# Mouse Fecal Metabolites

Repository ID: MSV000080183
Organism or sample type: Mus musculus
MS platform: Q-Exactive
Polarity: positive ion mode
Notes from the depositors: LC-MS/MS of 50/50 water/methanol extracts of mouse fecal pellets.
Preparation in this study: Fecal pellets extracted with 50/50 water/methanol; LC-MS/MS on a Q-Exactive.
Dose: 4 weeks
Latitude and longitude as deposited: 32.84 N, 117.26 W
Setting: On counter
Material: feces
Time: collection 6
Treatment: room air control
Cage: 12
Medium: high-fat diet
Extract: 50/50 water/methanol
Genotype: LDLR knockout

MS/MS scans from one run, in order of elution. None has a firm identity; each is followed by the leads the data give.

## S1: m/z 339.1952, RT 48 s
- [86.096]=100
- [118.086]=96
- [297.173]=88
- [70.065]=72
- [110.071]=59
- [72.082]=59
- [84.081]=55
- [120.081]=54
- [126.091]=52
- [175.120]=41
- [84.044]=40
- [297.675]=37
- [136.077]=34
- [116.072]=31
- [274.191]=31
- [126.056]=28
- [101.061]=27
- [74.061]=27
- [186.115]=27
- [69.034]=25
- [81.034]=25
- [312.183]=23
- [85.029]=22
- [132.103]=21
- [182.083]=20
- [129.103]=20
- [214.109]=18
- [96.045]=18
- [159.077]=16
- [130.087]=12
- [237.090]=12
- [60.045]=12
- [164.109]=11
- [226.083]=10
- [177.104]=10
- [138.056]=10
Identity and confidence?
Losses from the precursor: HCN to 312.183. Small ions: 138.056 C7H8NO2+, 132.103 C6H14NO2+, 130.087 C6H12NO2+, 129.103 C6H13N2O+, 120.081 C8H10N+, 118.086 C5H12NO2+, 116.072 C5H10NO2+, 101.061 C5H9O2+, 86.096 C5H12N+, 85.029 C4H5O2+, 84.081 C5H10N+, 84.044 C4H6NO+, 81.034 C5H5O+, 74.061 C3H8NO+, 72.082 C4H10N+, 70.065 C4H8N+, 69.034 C4H5O+, 60.045 C2H6NO+. Commonly read as 120.081 (phenylalanine immonium), 86.096 (leucine or isoleucine immonium), 84.081 (lysine or pipecolate immonium), though other structures fit.

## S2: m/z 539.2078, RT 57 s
- [126.055]=100 (C6H8NO2+)
- [70.065]=49 (C4H8N+)
- [84.044]=49 (C4H6NO+)
- [204.087]=26 (C8H14NO5+)
- [138.055]=18 (C7H8NO2+)
- [227.106]=12 (C15H15O2+)
- [168.065]=10 (C8H10NO3+)
- [74.061]=8 (C3H8NO+)
- [127.060]=7
- [199.112]=7 (C14H15O+)
- [120.067]=7
- [101.072]=5 (C4H9N2O+)
- [144.067]=5
- [116.072]=5 (C5H10NO2+)
- [186.078]=4
- [102.056]=4
- [181.063]=3
- [324.123]=3
- [328.153]=3
- [205.092]=3
- [86.097]=2
- [310.144]=2
- [72.081]=2
- [98.061]=2
- [216.100]=2
- [60.045]=2
- [188.073]=2
- [298.126]=2
- [310.176]=2
Which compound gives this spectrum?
Best ion formula, uncertain: C21H35N2O14+. Class: Organooxygen compounds.

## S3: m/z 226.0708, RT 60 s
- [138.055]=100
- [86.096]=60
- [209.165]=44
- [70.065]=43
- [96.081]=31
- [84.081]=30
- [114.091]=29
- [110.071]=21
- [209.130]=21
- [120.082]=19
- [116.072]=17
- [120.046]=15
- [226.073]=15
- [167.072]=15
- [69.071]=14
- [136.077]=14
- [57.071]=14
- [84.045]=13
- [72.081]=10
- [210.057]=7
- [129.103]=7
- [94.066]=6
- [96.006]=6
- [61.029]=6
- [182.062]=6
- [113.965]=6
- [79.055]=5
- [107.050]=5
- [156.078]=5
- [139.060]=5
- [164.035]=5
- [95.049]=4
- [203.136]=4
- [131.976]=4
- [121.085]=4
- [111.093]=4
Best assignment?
Ion C10H12NO5+, likely [M+H]+ of C10H11NO5; structure open.

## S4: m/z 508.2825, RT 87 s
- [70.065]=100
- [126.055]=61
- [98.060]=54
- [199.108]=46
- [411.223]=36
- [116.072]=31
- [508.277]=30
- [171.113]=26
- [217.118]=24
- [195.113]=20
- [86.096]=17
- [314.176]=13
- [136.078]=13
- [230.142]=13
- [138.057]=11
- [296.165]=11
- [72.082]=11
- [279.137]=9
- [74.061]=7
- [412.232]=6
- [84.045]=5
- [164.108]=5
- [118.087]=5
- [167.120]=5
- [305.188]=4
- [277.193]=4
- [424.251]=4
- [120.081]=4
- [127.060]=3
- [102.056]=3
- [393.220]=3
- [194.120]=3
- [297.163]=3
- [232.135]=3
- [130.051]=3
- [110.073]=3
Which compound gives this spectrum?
Small ions: 164.108 C10H14NO+, 86.096 C5H12N+, 84.045 C4H6NO+, 74.061 C3H8NO+, 72.082 C4H10N+, 70.065 C4H8N+. Commonly read as 86.096 (leucine or isoleucine immonium), 70.065 (proline immonium), though other structures fit.

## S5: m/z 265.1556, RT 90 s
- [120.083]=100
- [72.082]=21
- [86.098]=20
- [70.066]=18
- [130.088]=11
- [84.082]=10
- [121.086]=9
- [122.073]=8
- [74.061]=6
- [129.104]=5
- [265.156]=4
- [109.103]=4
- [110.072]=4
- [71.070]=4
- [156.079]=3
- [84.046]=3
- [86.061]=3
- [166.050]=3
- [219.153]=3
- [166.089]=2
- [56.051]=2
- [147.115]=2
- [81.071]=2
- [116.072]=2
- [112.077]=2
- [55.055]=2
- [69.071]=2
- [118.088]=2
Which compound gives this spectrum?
Likely Phenylalanylvaline, CC(C)C(NC(=O)C(N)Cc1ccccc1)C(=O)O or a close isomer (C14H20N2O3, [M+H]+). Some main peaks are unassigned, so the spectrum may be mixed.

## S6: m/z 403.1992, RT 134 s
- [86.096]=100 (C5H12N+)
- [70.065]=55 (C4H8N+)
- [116.071]=49 (C5H10NO2+)
- [72.081]=27 (C4H10N+)
- [231.116]=23 (C18H15+)
- [110.071]=18 (C5H8N3+)
- [159.094]=15
- [260.143]=13 (C19H18N+)
- [129.066]=13 (C5H9N2O2+)
- [120.081]=12 (C8H10N+)
- [170.060]=12 (C11H8NO+)
- [187.087]=12 (C11H11N2O+)
- [84.081]=11 (C5H10N+)
- [74.060]=10 (C3H8NO+)
- [136.076]=10 (C8H10NO+)
- [217.118]=10 (C9H17N2O4+)
- [261.130]=10
- [288.139]=9
- [167.072]=8
- [132.081]=8 (C9H10N+)
- [289.126]=8
- [84.044]=8 (C4H6NO+)
- [172.080]=7
- [130.067]=6
- [171.113]=6 (C8H15N2O2+)
- [129.102]=6 (C6H13N2O+)
- [87.100]=6
- [187.147]=5 (C14H19+)
- [130.088]=5
- [143.120]=5
- [132.104]=4
- [148.044]=4
- [159.079]=4
- [199.111]=4
- [134.098]=4
- [201.126]=4 (C14H17O+)
Identity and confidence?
Best ion formula, uncertain: C20H27N4O5+.

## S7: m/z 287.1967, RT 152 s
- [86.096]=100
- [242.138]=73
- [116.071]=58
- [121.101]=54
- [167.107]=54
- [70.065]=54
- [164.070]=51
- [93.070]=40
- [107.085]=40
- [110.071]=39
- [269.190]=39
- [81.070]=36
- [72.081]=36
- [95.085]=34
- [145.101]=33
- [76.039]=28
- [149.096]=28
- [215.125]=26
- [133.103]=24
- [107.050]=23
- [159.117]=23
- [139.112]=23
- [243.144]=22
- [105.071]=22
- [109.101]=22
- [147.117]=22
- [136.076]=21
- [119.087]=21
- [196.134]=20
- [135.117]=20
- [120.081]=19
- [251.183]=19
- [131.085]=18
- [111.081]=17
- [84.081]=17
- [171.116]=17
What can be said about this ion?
Losses from the precursor: C2H7N to 242.138, C3H9NO2 to 196.134. Ranked ion formulas (unconfirmed): C14H27N2O4+ (score 0.85, explains 82%). Top candidate: [M+H]+ of C14H26N2O4. If C14H27N2O4+: fragment formulas: 242.138 C12H20NO4+, 196.134 C11H18NO2+, 171.116 C13H15+, 167.107 C10H15O2+, 159.117 C12H15+, 149.096 C10H13O+, 147.117 C11H15+, 145.101 C11H13+, 139.112 C9H15O+, 136.076 C8H10NO+, 135.117 C10H15+, 131.085 C10H11+, 121.101 C9H13+, 120.081 C8H10N+, 116.071 C5H10NO2+, 111.081 C7H11O+, 109.101 C8H13+, 107.085 C8H11+, 107.050 C7H7O+, 105.071 C8H9+, 95.085 C7H11+, 93.070 C7H9+, 86.096 C5H12N+, 84.081 C5H10N+, 81.070 C6H9+, 76.039 C2H6NO2+, 72.081 C4H10N+, 70.065 C4H8N+.

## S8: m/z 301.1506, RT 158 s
- [180.102]=100 (C10H14NO2+)
- [122.060]=12 (C7H8NO+)
- [124.076]=10 (C7H10NO+)
- [181.105]=7
- [86.096]=5 (C5H12N+)
- [138.091]=3
- [94.065]=3
- [120.081]=3
- [70.065]=2
Which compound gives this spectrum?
Best ion formula, uncertain: C15H22N2NaO3+. This spectrum alone may not be enough to confirm it.
Ranked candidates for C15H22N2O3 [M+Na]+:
- H-Leu-Phe-OH, CC(C)CC(N)C(=O)NC(Cc1ccccc1)C(=O)O (4%)
- H-Ile-Phe, CCC(C)C(N)C(=O)NC(Cc1ccccc1)C(=O)O (3%)
- Phenylalanylisoleucine, CCC(C)C(NC(=O)C(N)Cc1ccccc1)C(=O)O (3%)
- not listed (90%)

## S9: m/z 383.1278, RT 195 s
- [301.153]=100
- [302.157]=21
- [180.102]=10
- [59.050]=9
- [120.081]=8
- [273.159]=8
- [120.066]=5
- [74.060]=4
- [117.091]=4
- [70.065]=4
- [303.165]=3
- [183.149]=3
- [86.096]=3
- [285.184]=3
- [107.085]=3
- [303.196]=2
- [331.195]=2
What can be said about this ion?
Small ions: 120.081 C8H10N+, 59.050 C3H7O+.

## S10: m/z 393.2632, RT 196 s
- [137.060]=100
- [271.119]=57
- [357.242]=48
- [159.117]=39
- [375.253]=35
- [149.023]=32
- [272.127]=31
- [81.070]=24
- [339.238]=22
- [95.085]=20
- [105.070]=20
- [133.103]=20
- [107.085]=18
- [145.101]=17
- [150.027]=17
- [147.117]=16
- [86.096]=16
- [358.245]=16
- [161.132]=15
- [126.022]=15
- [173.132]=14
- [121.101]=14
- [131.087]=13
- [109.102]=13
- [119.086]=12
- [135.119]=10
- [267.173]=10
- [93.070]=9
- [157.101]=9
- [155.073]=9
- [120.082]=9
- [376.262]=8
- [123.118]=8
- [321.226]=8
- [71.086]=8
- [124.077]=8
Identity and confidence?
Losses from the precursor: H2O to 375.253, 2 H2O to 357.242. Small ions: 173.132 C13H17+, 161.132 C12H17+, 159.117 C12H15+, 157.101 C12H13+, 147.117 C11H15+, 145.101 C11H13+, 124.077 C7H10NO+, 123.118 C9H15+, 121.101 C9H13+, 119.086 C9H11+, 109.102 C8H13+, 107.085 C8H11+, 105.070 C8H9+, 95.085 C7H11+, 93.070 C7H9+, 86.096 C5H12N+, 81.070 C6H9+, 71.086 C5H11+. Commonly read as 86.096 (leucine or isoleucine immonium), though other structures fit.

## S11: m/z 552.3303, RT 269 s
- [184.073]=100 (C5H15NO4P+)
- [104.107]=25 (C5H14NO+)
- [86.096]=12 (C5H12N+)
- [185.077]=5
- [125.000]=5 (C2H6O4P+)
- [455.312]=3
- [60.081]=3
What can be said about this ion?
A weak lead: LPC 18:2;O2, C26H50NO9P, [M+H]+.

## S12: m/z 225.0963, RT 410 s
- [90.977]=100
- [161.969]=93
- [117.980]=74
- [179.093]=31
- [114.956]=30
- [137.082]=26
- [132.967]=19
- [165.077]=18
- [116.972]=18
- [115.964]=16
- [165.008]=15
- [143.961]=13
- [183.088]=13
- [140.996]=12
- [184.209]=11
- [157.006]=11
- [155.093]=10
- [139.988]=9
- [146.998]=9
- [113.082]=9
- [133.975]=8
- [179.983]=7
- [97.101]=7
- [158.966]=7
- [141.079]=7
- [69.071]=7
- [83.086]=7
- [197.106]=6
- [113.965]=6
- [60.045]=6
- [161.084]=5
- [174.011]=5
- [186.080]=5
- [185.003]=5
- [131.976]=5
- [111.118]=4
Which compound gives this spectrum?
Best ion formula, uncertain: C9H13N4O3+. This spectrum alone may not be enough to confirm it. Some main peaks are unassigned, so the spectrum may be mixed.

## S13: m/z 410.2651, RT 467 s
- [155.010]=100 (C3H8O5P+)
- [98.984]=14 (H4O4P+)
- [95.085]=14 (C7H11+)
- [57.070]=14 (C4H9+)
- [71.086]=13 (C5H11+)
- [393.240]=11 (C19H38O6P+ (NH3 lost))
- [85.101]=10 (C6H13+)
- [239.236]=10 (C16H31O+)
- [81.070]=8 (C6H9+)
- [83.086]=7 (C6H11+)
- [109.101]=7 (C8H13+)
- [67.055]=5 (C5H7+)
- [97.102]=4 (C7H13+)
- [123.118]=4
- [69.071]=3
- [394.249]=3
- [156.015]=3
What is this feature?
Likely CPA(16:0/0:0), CCCCCCCCCCCCCCCC(=O)OCC1COP(=O)(O)O1 or a close isomer (C19H37O6P, [M+NH4]+). Class: Glycerophospholipids.
Ranked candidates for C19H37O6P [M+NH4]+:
- CPA(16:0/0:0), CCCCCCCCCCCCCCCC(=O)OCC1COP(=O)(O)O1 (70%)
- not listed (30%)
